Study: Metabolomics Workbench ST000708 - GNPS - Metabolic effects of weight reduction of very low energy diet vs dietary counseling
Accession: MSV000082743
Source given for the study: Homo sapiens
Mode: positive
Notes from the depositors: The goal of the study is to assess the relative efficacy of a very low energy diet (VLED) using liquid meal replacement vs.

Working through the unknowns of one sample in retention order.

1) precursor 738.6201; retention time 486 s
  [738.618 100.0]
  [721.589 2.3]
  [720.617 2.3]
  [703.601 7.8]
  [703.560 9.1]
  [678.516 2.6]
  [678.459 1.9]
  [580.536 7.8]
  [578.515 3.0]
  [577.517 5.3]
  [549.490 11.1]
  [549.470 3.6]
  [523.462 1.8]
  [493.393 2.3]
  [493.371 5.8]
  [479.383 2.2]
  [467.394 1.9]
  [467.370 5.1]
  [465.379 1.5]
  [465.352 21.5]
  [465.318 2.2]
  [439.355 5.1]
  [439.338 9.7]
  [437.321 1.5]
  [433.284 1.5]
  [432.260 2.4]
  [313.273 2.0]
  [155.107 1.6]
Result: Mass differences fit NH3 to 721.589. Fragments with one fitting formula: 155.107 C9H15O2+. No formula scored well. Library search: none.

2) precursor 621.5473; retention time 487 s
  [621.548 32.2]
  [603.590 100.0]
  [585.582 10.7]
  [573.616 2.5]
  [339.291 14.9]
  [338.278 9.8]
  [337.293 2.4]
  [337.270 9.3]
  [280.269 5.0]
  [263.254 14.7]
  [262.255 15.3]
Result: Best ion formula, uncertain: C39H73O5+. Much of the strong signal is not assigned to this ion.

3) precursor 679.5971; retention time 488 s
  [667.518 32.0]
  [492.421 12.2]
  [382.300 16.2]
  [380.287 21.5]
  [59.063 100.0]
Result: Best ion formula, uncertain: C41H79N2O5+. This ion alone may not settle the call.

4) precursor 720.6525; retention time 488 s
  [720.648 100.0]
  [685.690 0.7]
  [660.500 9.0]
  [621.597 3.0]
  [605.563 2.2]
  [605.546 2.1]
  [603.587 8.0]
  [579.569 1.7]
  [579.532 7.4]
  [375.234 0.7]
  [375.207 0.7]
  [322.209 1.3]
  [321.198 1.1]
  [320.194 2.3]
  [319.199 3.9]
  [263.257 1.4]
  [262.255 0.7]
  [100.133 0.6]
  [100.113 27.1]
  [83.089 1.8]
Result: Best ion formula, uncertain: C45H86NO5+.
Peaks: 100.113 C6H14N+ | 579.532 C37H71O4+ (C8H15NO lost) | 579.569 C38H75O3+ (C7H11NO2 lost) | 603.587 C44H75+ (CH11NO5 lost) | 605.546 C39H73O4+ (C6H13NO lost) | 605.563 C43H73O+ (C2H13NO4 lost) | 621.597 C44H77O+ (CH9NO4 lost) | 720.648 C45H86NO5+ (precursor)
Ranked candidates for C45H85NO5 [M+H]+: CCCCCCCCC=CCCCCCCCC(=O)OCC(COCCN(CC)CC)OC(=O)CCCCCCCC=CCCCCCCCC 0.25 | none of these 0.75

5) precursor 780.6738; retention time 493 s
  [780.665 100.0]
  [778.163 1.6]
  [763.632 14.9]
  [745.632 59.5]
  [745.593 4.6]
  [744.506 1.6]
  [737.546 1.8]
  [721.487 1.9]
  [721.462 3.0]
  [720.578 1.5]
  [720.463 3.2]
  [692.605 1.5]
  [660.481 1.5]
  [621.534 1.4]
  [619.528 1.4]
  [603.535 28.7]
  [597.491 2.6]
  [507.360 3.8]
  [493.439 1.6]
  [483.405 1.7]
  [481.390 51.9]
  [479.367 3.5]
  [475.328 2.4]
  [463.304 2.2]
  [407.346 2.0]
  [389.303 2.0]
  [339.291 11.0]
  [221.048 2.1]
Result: Best ion formula, uncertain: C47H90NO7+.
Peaks: 481.390 C29H53O5+ | 603.535 C39H71O4+ (C8H19NO3 lost) | 745.632 C47H85O6+ (H2O + NH3 lost) | 780.665 C47H90NO7+ (precursor)

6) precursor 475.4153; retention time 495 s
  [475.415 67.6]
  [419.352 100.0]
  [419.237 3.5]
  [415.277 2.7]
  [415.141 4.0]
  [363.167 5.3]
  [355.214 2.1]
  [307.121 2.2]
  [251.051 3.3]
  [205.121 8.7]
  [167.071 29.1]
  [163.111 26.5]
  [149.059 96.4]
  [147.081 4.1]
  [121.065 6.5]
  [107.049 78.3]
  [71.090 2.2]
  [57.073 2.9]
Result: [M+H]+ of C31H54O3; a weak lead is octadecyl 3-(3-tert-butyl-4-hydroxyphenyl)propanoate, CCCCCCCCCCCCCCCCCCOC(=O)CCc1ccc(O)c(C(C)(C)C)c1 or something close to it.
Peaks: 107.049 C7H7O+ | 121.065 C8H9O+ | 147.081 C10H11O+ | 149.059 C9H9O2+ | 163.111 C11H15O+ | 167.071 C9H11O3+ | 419.352 C27H47O3+ (C4H8 lost) | 475.415 C31H55O3+ (precursor)
Ranked candidates for C31H54O3 [M+H]+: octadecyl 3-(3-tert-butyl-4-hydroxyphenyl)propanoate, CCCCCCCCCCCCCCCCCCOC(=O)CCc1ccc(O)c(C(C)(C)C)c1 0.58 | tetradecyl 3-(3,5-ditert-butyl-4-hydroxyphenyl)propanoate, CCCCCCCCCCCCCCOC(=O)CCc1cc(C(C)(C)C)c(O)c(C(C)(C)C)c1 0.06 | octadecan-2-yl 3-(3-tert-butyl-4-hydroxyphenyl)propanoate, CCCCCCCCCCCCCCCCC(C)OC(=O)CCc1ccc(O)c(C(C)(C)C)c1 0.04 | octadecyl 3-(2-tert-butyl-4-hydroxyphenyl)propanoate, CCCCCCCCCCCCCCCCCCOC(=O)CCc1ccc(O)cc1C(C)(C)C 0.04 | none of these 0.28

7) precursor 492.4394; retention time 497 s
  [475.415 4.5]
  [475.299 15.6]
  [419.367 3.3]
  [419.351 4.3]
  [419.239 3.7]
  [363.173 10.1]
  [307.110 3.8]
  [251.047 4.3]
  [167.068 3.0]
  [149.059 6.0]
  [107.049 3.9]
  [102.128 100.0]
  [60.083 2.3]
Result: Best ion formula, uncertain: C31H58NO3+.
Peaks: 149.059 C9H9O2+ | 419.351 C27H47O3+ (C4H11N lost) | 475.415 C31H55O3+ (NH3 lost)

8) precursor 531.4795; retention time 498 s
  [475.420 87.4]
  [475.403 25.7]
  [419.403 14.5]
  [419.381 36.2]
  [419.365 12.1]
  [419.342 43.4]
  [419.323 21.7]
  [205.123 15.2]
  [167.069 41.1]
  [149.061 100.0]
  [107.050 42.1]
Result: The ion is C35H63O3+. A better scan would help confirm this.

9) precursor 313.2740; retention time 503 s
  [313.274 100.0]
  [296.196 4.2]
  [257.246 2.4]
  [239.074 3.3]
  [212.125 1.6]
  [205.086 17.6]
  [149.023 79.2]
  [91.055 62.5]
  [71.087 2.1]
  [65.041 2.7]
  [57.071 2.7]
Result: The ion is C19H37O3+. A better scan would help confirm this.

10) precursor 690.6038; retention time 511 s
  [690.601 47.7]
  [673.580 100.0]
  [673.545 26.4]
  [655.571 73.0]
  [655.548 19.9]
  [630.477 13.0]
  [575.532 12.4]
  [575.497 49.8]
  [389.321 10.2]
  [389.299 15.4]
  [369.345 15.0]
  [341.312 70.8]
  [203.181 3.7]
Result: Best ion formula, uncertain: C43H80NO5+. A better scan would help confirm this.

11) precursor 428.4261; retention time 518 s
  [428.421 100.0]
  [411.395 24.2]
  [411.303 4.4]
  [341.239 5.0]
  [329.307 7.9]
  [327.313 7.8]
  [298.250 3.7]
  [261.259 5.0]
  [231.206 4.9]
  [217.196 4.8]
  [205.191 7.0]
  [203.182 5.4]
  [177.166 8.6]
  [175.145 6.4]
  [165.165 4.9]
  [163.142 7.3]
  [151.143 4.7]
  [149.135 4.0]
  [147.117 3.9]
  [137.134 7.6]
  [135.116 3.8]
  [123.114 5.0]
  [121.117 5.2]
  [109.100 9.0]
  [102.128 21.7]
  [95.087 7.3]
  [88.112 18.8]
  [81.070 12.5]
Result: Fragments with one fitting formula: 147.117 C11H15+, 135.116 C10H15+, 109.100 C8H13+, 102.128 C6H16N+, 88.112 C5H14N+, 81.070 C6H9+. No formula scored well. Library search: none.

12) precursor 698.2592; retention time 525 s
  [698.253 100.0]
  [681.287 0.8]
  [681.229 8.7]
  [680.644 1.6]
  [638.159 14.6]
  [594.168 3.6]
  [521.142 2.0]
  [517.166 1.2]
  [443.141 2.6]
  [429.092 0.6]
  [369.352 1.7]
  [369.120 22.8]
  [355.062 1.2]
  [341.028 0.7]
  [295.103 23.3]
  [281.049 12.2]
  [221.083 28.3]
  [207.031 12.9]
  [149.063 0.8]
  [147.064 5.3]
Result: Reads as siloxane background ion.

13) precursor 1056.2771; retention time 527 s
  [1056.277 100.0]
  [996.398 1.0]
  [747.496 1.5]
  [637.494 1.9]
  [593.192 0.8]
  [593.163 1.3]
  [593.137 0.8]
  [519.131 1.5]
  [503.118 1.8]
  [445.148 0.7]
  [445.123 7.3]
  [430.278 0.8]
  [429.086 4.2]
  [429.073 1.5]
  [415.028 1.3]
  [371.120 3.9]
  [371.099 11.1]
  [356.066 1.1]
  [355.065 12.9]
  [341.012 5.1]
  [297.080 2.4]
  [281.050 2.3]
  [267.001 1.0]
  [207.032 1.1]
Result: Reads as siloxane background ion.

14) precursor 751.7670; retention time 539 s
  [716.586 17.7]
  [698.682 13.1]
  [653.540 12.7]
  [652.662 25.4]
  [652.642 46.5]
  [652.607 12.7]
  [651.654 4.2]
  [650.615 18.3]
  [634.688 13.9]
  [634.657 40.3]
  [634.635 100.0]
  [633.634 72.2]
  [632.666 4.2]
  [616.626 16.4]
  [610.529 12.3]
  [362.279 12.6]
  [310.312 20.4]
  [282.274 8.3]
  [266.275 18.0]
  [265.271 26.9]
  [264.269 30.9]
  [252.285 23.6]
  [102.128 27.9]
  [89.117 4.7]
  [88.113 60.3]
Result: A weak lead: Cer 48:1;O2, C48H95NO3, [M+NH4]+.

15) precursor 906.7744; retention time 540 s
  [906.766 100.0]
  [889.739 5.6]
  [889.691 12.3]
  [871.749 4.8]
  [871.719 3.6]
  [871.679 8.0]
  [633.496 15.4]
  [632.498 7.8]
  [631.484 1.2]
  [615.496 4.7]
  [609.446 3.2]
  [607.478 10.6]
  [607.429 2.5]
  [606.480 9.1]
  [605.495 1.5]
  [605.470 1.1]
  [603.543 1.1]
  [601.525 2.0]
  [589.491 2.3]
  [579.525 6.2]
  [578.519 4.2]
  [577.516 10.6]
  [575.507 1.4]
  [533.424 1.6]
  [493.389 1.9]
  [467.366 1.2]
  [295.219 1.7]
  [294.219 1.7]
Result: No formula scored well. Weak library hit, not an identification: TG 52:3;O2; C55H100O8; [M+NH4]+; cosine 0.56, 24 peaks.
